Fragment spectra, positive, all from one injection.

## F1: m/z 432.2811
strong (>30%): 415.2543 [C18H39O10+ (loss of NH3)] 133.0865 432.2804 [precursor] 89.0602 [C4H9O2+]
medium (5-30%): 416.2581 177.1126 [C8H17O4+] 221.1384 [C10H21O5+]
weak (<5%): 371.2295 327.2009 417.2596 265.1670 134.0893 87.0444 131.0700 309.1916 239.1512 283.1771 175.0975
Likely Nonaethylene glycol, OCCOCCOCCOCCOCCOCCOCCOCCOCCO (C18H38O10, [M+NH4]+). Estimated probability 0.87. Observed at 2.6 min.
Candidates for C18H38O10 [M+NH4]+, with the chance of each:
- Nonaethylene glycol, OCCOCCOCCOCCOCCOCCOCCOCCOCCO, p=0.87
- none of these, p=0.13

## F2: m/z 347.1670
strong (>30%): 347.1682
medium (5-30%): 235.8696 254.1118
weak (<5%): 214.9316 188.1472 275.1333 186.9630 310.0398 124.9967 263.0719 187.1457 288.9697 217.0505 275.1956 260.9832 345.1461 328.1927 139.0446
Tentative composition C14H28NaO8+. This ion alone may not settle the call. Observed at 2.7 min.

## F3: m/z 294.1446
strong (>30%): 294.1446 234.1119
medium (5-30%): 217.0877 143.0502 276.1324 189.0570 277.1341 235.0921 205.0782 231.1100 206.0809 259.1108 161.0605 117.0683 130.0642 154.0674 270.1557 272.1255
Mass differences fit H2O to 276.1324. Fragments with one fitting formula: 130.0642 C9H8N+. Often a marker: 130.0642 (indole methylene); isomers are possible. No confident formula. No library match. Observed at 2.7 min.

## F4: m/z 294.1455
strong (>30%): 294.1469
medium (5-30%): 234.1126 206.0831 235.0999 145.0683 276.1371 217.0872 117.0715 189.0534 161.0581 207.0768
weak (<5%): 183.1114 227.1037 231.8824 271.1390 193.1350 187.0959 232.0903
No confident formula. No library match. Observed at 2.7 min.

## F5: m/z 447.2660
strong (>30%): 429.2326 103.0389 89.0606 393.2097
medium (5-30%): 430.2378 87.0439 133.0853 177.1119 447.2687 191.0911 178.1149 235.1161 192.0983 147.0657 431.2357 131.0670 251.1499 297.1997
Fragments with one fitting formula: 103.0389 C4H7O3+, 87.0439 C4H7O2+. No confident formula. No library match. Observed at 2.7 min.

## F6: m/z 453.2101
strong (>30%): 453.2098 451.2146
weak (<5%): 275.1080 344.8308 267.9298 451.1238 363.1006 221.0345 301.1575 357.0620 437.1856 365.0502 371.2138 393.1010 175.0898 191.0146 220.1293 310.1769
The ion is C18H38KO10+. This ion alone may not settle the call. Observed at 2.6 min.

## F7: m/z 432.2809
strong (>30%): 415.2544 [C18H39O10+ (loss of NH3)] 133.0866 89.0604 [C4H9O2+] 432.2810 [precursor]
medium (5-30%): 416.2575 177.1126 [C8H17O4+] 221.1385 [C10H21O5+]
weak (<5%): 371.2285 417.2602 265.1659 327.2037 134.0909 283.1766 90.0632 87.0442 309.1888 178.1175 239.1468
Likely Nonaethylene glycol, OCCOCCOCCOCCOCCOCCOCCOCCOCCO (C18H38O10, [M+NH4]+). Estimated probability 0.87. Observed at 2.6 min.
Candidates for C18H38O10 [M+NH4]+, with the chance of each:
- Nonaethylene glycol, OCCOCCOCCOCCOCCOCCOCCOCCOCCO, p=0.87
- none of these, p=0.13

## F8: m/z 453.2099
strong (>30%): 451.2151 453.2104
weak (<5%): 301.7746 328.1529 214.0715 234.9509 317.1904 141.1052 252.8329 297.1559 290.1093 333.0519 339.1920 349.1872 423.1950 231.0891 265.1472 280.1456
The ion is C18H38KO10+. This ion alone may not settle the call. Observed at 2.6 min.

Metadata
Organism or sample type: Homo sapiens
MS platform: maXis
Study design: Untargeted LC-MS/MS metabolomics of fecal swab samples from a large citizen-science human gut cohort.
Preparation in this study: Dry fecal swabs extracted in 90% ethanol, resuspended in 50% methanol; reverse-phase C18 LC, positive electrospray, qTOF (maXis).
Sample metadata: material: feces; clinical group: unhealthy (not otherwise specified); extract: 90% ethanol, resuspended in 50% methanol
Dataset: AmericanGut3K dataset
MassIVE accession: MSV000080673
